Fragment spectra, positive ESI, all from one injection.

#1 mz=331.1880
55.0551 / 1%
57.0343 / 1%
67.0551 / 1%
81.0706 / 1%
91.0549 / 1%
93.0708 / 1%
95.0862 / 1%
98.9847 / 54%
105.0706 / 1%
109.1017 / 1%
116.9949 / 1%
117.0705 / 1%
119.0858 / 1%
121.1011 / 1%
127.0393 / 1%
131.0858 / 2%
133.1011 / 1%
137.0598 / 1%
143.0857 / 1%
145.1014 / 3% <C11H13+>
147.1170 / 1%
157.1017 / 1%
159.1174 / 2% <C12H15+>
171.1181 / 1%
174.9922 / 2%
176.9893 / 5%
195.0998 / 1%
239.1801 / 1%
252.9985 / 1%
254.9937 / 1%
313.2158 / 1%
315.0513 / 2%
331.1883 / 100% <C18H28NaO4+ (precursor)>
Best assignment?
Ion formula probably C18H28NaO4+. CE 27.5.

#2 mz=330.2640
55.0551 / 29% <C4H7+>
57.0706 / 10% <C4H9+>
67.0551 / 39% <C5H7+>
69.0707 / 21% <C5H9+>
69.9107 / 12%
71.0864 / 15% <C5H11+>
79.0550 / 33% <C6H7+>
81.0707 / 56% <C6H9+>
83.0500 / 14% <C5H7O+>
83.0861 / 12% <C6H11+>
91.0550 / 27% <C7H7+>
93.0705 / 45% <C7H9+>
95.0496 / 9% <C6H7O+>
95.0861 / 33% <C7H11+>
97.0652 / 10% <C6H9O+>
97.1016 / 9% <C7H13+>
98.9848 / 100%
99.0810 / 11% <C6H11O+>
105.0703 / 14% <C8H9+>
107.0860 / 19% <C8H11+>
109.1016 / 12% <C8H13+>
117.0701 / 8% <C9H9+>
119.0859 / 13% <C9H11+>
120.0656 / 7%
121.1017 / 14% <C9H13+>
130.0501 / 7%
131.0855 / 9% <C10H11+>
133.1015 / 18% <C10H13+>
135.1174 / 15% <C10H15+>
139.1121 / 26% <C9H15O+>
149.1327 / 15% <C11H17+>
151.1120 / 9% <C10H15O+>
159.1170 / 14% <C12H15+>
195.1380 / 34%
277.2167 / 39% <C18H29O2+>
295.2274 / 20% <C18H31O3+>
Which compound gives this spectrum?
Likely formula C18H32O4 ([M+NH4]+, ion C18H36NO4+). CE 27.5.

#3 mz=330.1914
53.0395 / 5% <C4H5+>
55.0188 / 4%
67.0551 / 13% <C5H7+>
69.0707 / 3%
79.0550 / 10% <C6H7+>
81.0343 / 11% <C5H5O+>
81.0707 / 14% <C6H9+>
83.0499 / 4%
86.0608 / 12% <C4H8NO+>
86.0971 / 8% <C5H12N+>
87.0448 / 6% <C4H7O2+>
91.0549 / 8% <C7H7+>
93.0705 / 8% <C7H9+>
95.0498 / 9% <C6H7O+>
97.0655 / 4%
98.9848 / 31%
104.0712 / 8% <C4H10NO2+>
107.0496 / 14% <C7H7O+>
107.0861 / 4% <C8H11+>
117.0703 / 7% <C9H9+>
119.0861 / 3%
121.1015 / 11% <C9H13+>
131.0858 / 4%
135.1171 / 5% <C10H15+>
145.0650 / 6% <C10H9O+>
145.1014 / 14% <C11H13+>
146.1178 / 3%
155.0857 / 7% <C12H11+>
163.1120 / 12% <C11H15O+>
173.0964 / 18% <C12H13O+>
191.1069 / 8%
209.1171 / 4% <C12H17O3+>
227.1279 / 4%
312.1808 / 100% <C16H26NO5+>
315.0865 / 5%
330.1941 / 4% <C16H28NO6+ (precursor)>
Best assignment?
Likely formula C16H27NO6 ([M+H]+, ion C16H28NO6+). Class: Carboxylic acids and derivatives. CE 27.5.

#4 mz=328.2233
55.0551 / 3%
56.9657 / 4%
57.0344 / 3%
59.0501 / 3%
61.0293 / 7% <C2H5O2+>
68.0503 / 5% <C4H6N+>
69.0343 / 6% <C4H5O+>
70.0661 / 3%
71.0500 / 8% <C4H7O+>
72.0816 / 8% <C4H10N+>
81.0706 / 14% <C6H9+>
85.0292 / 11% <C4H5O2+>
85.0654 / 6% <C5H9O+>
89.0604 / 10%
95.0610 / 83% <C5H7N2+>
97.0289 / 4% <C5H5O2+>
97.0766 / 6% <C5H9N2+>
98.9847 / 100%
103.0759 / 19% <C5H11O2+>
112.0760 / 3%
121.0404 / 3%
130.0863 / 4%
131.0705 / 3%
149.0811 / 14% <C6H13O4+>
151.1232 / 16% <C9H15N2+>
156.0333 / 3%
174.9925 / 10%
176.9893 / 3%
186.0437 / 4%
193.1339 / 15% <C11H17N2O+>
219.0175 / 3%
225.1600 / 66% <C12H21N2O2+>
237.0280 / 3%
252.2073 / 8% <C14H26N3O+>
284.2336 / 58% <C15H30N3O2+>
296.1975 / 3%
What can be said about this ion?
Ion formula probably C16H30N3O4+. CE 27.5.

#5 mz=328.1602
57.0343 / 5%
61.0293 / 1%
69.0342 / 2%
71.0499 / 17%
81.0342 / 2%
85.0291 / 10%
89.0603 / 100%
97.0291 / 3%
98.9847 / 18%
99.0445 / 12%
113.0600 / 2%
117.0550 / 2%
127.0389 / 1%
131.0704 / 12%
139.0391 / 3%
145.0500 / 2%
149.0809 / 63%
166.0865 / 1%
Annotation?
Ranked ion formulas (unconfirmed): C12H26NO9+ (75% of fragment height). Under C12H26NO9+: peaks explained: 149.0809 C6H13O4+, 131.0704 C6H11O3+, 99.0445 C5H7O2+, 89.0603 C4H9O2+, 85.0291 C4H5O2+, 71.0499 C4H7O+, 57.0343 C3H5O+. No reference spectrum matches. CE 27.5.

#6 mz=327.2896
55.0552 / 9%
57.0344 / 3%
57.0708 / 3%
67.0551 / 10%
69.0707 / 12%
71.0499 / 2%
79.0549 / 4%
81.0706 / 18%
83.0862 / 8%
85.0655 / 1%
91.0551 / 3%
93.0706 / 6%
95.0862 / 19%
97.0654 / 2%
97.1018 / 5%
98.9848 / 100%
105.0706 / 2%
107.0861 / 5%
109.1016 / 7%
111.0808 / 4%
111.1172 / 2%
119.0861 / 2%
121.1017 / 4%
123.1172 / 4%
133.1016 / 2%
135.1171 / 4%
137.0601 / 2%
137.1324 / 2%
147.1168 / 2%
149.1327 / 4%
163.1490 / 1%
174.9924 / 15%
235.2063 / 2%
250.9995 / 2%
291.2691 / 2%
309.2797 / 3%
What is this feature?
Likely formula C20H38O3 ([M+H]+, ion C20H39O3+). Much of the strong signal is not assigned to this ion. CE 27.5.

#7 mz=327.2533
55.0551 / 22% <C4H7+>
57.0344 / 8% <C3H5O+>
57.0708 / 3%
67.0551 / 30% <C5H7+>
69.0707 / 29% <C5H9+>
71.0500 / 4%
79.0549 / 10% <C6H7+>
81.0706 / 35% <C6H9+>
83.0862 / 16% <C6H11+>
91.0549 / 7% <C7H7+>
93.0705 / 11% <C7H9+>
95.0861 / 29% <C7H11+>
97.0655 / 5% <C6H9O+>
97.1017 / 11% <C7H13+>
98.9847 / 100%
105.0703 / 7% <C8H9+>
107.0860 / 7% <C8H11+>
109.1016 / 13% <C8H13+>
111.0810 / 3%
111.1172 / 3%
119.0858 / 4% <C9H11+>
121.1015 / 8% <C9H13+>
123.1171 / 6% <C9H15+>
133.1013 / 5% <C10H13+>
135.1169 / 10% <C10H15+>
137.0598 / 4%
147.0442 / 8%
147.1169 / 5% <C11H15+>
161.1326 / 3%
167.0705 / 5% <C9H11O3+>
174.9923 / 16%
217.1950 / 5% <C16H25+>
235.2061 / 5% <C16H27O+>
250.9997 / 3%
309.2425 / 5% <C19H33O3+>
327.2529 / 48% <C19H35O4+ (precursor)>
What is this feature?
Ion formula C19H35O4+; adduct and structure open. CE 27.5.

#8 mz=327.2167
55.0552 / 22% <C4H7+>
57.0343 / 3%
67.0551 / 15% <C5H7+>
69.0343 / 5% <C4H5O+>
69.0707 / 6% <C5H9+>
79.0550 / 13% <C6H7+>
81.0706 / 16% <C6H9+>
83.0500 / 6% <C5H7O+>
83.0863 / 14% <C6H11+>
91.0548 / 5% <C7H7+>
93.0706 / 18% <C7H9+>
95.0498 / 13% <C6H7O+>
95.0861 / 17% <C7H11+>
97.1017 / 25% <C7H13+>
98.9847 / 100%
105.0705 / 5% <C8H9+>
107.0861 / 9% <C8H11+>
109.1017 / 6% <C8H13+>
119.0859 / 8% <C9H11+>
121.1017 / 6% <C9H13+>
123.0808 / 46% <C8H11O+>
123.1173 / 5% <C9H15+>
125.0965 / 20% <C8H13O+>
131.0859 / 3%
133.1011 / 5% <C10H13+>
145.1013 / 5% <C11H13+>
165.0909 / 4% <C10H13O2+>
169.1223 / 7% <C10H17O2+>
174.9923 / 15%
187.1329 / 12% <C10H19O3+>
189.1124 / 17% <C9H17O4+>
223.1329 / 4% <C13H19O3+>
255.1747 / 3%
273.1850 / 26% <C18H25O2+>
291.1956 / 33% <C18H27O3+>
309.2068 / 12% <C18H29O4+>
Annotation?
Likely formula C18H30O5 ([M+H]+, ion C18H31O5+). CE 27.5.

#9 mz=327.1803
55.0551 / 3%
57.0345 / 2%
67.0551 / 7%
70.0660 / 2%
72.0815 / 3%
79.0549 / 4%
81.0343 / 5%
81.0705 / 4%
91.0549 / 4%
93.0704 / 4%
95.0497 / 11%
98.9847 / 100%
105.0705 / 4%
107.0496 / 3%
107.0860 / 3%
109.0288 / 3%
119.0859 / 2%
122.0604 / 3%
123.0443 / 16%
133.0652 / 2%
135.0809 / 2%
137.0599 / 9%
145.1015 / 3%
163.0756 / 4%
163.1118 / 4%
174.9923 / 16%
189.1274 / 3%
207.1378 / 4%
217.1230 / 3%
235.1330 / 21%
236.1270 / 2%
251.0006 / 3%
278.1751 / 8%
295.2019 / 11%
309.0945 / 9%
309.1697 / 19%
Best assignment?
Likely formula C17H26O6 ([M+H]+, ion C17H27O6+). Much of the strong signal is not assigned to this ion. CE 27.5.

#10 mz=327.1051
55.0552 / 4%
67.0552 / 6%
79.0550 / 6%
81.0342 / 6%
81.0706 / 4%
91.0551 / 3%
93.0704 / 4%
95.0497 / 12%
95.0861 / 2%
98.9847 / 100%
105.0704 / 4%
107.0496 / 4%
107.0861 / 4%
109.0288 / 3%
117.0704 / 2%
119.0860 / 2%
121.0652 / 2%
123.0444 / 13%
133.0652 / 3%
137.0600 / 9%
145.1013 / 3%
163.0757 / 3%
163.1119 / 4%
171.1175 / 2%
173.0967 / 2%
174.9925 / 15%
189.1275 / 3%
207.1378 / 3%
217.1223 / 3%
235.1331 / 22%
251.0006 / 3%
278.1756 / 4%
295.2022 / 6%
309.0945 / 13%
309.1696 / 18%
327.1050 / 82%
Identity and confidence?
Losses from the precursor: H2O to 309.0945. Ranked ion formulas (unconfirmed): C13H20NaO8+ (58% of fragment height). If right, neutral C13H20O8, [M+Na]+. Under C13H20NaO8+: main product ions: 309.0945 C13H18NaO7+, 137.0600 C8H9O2+, 123.0444 C7H7O2+, 107.0861 C8H11+, 95.0497 C6H7O+, 81.0706 C6H9+, 81.0342 C5H5O+, 79.0550 C6H7+, 67.0552 C5H7+. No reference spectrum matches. CE 27.5.

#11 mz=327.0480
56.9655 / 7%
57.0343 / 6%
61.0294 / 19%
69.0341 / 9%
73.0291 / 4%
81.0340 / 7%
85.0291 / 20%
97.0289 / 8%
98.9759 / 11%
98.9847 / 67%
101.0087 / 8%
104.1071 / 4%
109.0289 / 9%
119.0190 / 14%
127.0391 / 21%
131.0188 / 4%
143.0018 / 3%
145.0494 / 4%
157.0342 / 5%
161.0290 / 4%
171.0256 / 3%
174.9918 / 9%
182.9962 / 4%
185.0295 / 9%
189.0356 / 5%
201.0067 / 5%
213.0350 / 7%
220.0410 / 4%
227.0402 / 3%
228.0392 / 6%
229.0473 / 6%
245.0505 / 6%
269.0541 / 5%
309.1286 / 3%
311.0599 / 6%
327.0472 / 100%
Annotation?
Small ions: 127.0391 C6H7O3+, 109.0289 C6H5O2+, 104.1071 C5H14NO+, 97.0289 C5H5O2+, 85.0291 C4H5O2+, 81.0340 C5H5O+, 73.0291 C3H5O2+, 69.0341 C4H5O+. Ranked ion formulas (unconfirmed): C10H16O10P+ (59% of fragment height). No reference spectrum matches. CE 27.5.

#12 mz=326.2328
55.0551 / 6% <C4H7+>
57.0344 / 4%
61.0294 / 4%
67.0551 / 28% <C5H7+>
69.0707 / 5% <C5H9+>
70.0660 / 24% <C4H8N+>
71.0500 / 58% <C4H7O+>
79.0550 / 17% <C6H7+>
81.0707 / 26% <C6H9+>
84.0452 / 8% <C4H6NO+>
91.0548 / 6% <C7H7+>
93.0705 / 12% <C7H9+>
95.0496 / 4%
95.0861 / 48% <C7H11+>
98.9847 / 100%
105.0705 / 9% <C8H9+>
107.0861 / 21% <C8H11+>
109.1016 / 22% <C8H13+>
113.0965 / 67% <C7H13O+>
116.0710 / 33% <C5H10NO2+>
119.0858 / 15% <C9H11+>
121.1016 / 5% <C9H13+>
130.0500 / 5% <C5H8NO3+>
133.1014 / 5% <C10H13+>
135.1168 / 5% <C10H15+>
137.0964 / 4% <C9H13O+>
148.0605 / 11% <C5H10NO4+>
149.1326 / 13% <C11H17+>
151.1483 / 14% <C11H19+>
161.1327 / 15% <C12H17+>
174.9925 / 15%
179.1430 / 15% <C12H19O+>
196.1334 / 14% <C11H18NO2+>
294.2067 / 26% <C17H28NO3+>
308.2234 / 13% <C18H30NO3+>
326.2333 / 5% <C18H32NO4+ (precursor)>
Best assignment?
Likely formula C18H31NO4 ([M+H]+, ion C18H32NO4+). CE 27.5.

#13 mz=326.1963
67.0551 / 1%
69.0709 / 2%
70.0659 / 1%
79.0549 / 3%
80.0503 / 1%
81.0342 / 1%
81.0706 / 2%
84.0451 / 6% <C4H6NO+>
85.0291 / 11% <C4H5O2+>
91.0551 / 2%
93.0706 / 6% <C7H9+>
95.0863 / 1%
98.9848 / 22%
102.0556 / 1%
107.0857 / 3%
108.0812 / 20% <C7H10N+>
110.0968 / 1%
114.0556 / 1%
122.0968 / 12% <C8H12N+>
123.1048 / 2%
135.1170 / 5% <C10H15+>
136.1122 / 4% <C9H14N+>
147.0444 / 2%
150.1279 / 24% <C10H16N+>
151.1357 / 8%
152.1434 / 9% <C10H18N+>
164.0708 / 5% <C9H10NO2+>
174.9925 / 3%
192.0853 / 2%
210.0765 / 2%
228.1235 / 1%
236.1648 / 2%
252.1230 / 2%
282.1701 / 100% <C15H24NO4+>
284.1856 / 2%
326.1961 / 86% <C17H28NO5+ (precursor)>
Best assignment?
Ion formula probably C17H28NO5+. The call may need more than this one scan. CE 27.5.

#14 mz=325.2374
55.0188 / 17% <C3H3O+>
55.0551 / 58% <C4H7+>
67.0551 / 98% <C5H7+>
69.0707 / 50% <C5H9+>
79.0549 / 46% <C6H7+>
81.0707 / 100% <C6H9+>
83.0499 / 20% <C5H7O+>
83.0864 / 31% <C6H11+>
91.0549 / 47% <C7H7+>
93.0704 / 66% <C7H9+>
95.0498 / 27% <C6H7O+>
95.0861 / 66% <C7H11+>
97.1019 / 15% <C7H13+>
105.0704 / 51% <C8H9+>
107.0500 / 17% <C7H7O+>
107.0860 / 39% <C8H11+>
109.1015 / 62% <C8H13+>
119.0857 / 28% <C9H11+>
121.1016 / 24% <C9H13+>
123.0809 / 15% <C8H11O+>
123.1171 / 18% <C9H15+>
125.0963 / 20% <C8H13O+>
133.1014 / 76% <C10H13+>
135.1167 / 20% <C10H15+>
137.0968 / 16% <C9H13O+>
145.1015 / 23% <C11H13+>
147.1173 / 15% <C11H15+>
149.0965 / 17% <C10H13O+>
151.1116 / 53% <C10H15O+>
159.1174 / 15% <C12H15+>
163.1124 / 20% <C11H15O+>
257.1913 / 17% <C18H25O+>
275.2008 / 73% <C18H27O2+>
293.2113 / 96% <C18H29O3+>
307.2272 / 39% <C19H31O3+>
325.2384 / 16% <C19H33O4+ (precursor)>
What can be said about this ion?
Tentatively the lipid FA 18:3;O2 methyl ester (C19H32O4, [M+H]+). CE 27.5.

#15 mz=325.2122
69.0343 / 2%
69.9376 / 2%
70.0660 / 2%
79.0551 / 1%
80.0502 / 2%
81.0706 / 2%
84.0450 / 2%
85.0291 / 4% <C4H5O2+>
91.0549 / 10% <C7H7+>
93.0704 / 2%
94.0658 / 3%
97.0291 / 1%
102.0554 / 2%
107.0862 / 1%
108.0812 / 10% <C7H10N+>
119.0495 / 25% <C8H7O+>
122.0968 / 1%
130.0502 / 17% <C5H8NO3+>
145.0650 / 1%
147.0442 / 100% <C9H7O2+>
147.0921 / 2%
148.0477 / 1%
150.1282 / 3%
152.1435 / 21% <C10H18N+>
191.0820 / 2%
192.1385 / 1%
196.1699 / 6% <C12H22NO+>
222.1496 / 1%
224.1642 / 3%
262.1800 / 4% <C16H24NO2+>
264.1601 / 3%
281.1860 / 25% <C15H25N2O3+>
289.1913 / 7% <C17H25N2O2+>
290.1753 / 3%
307.2022 / 1%
325.2125 / 48% <C17H29N2O4+ (precursor)>
What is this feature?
Ion formula probably C17H29N2O4+. CE 27.5.

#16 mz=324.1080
69.0344 / 1%
85.0290 / 2%
116.0499 / 1%
147.0443 / 3%
162.0552 / 100% <C9H8NO2+>
324.1083 / 2% <C15H18NO7+ (precursor)>
Annotation?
Likely formula C15H17NO7 ([M+H]+, ion C15H18NO7+). CE 27.5.

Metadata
Study organism: Robinia pseudoacacia
Acquired on: Q Exactive
Title: Reference metabolome of Robinia pseudoacacia, several tissues, redundant spectra removed
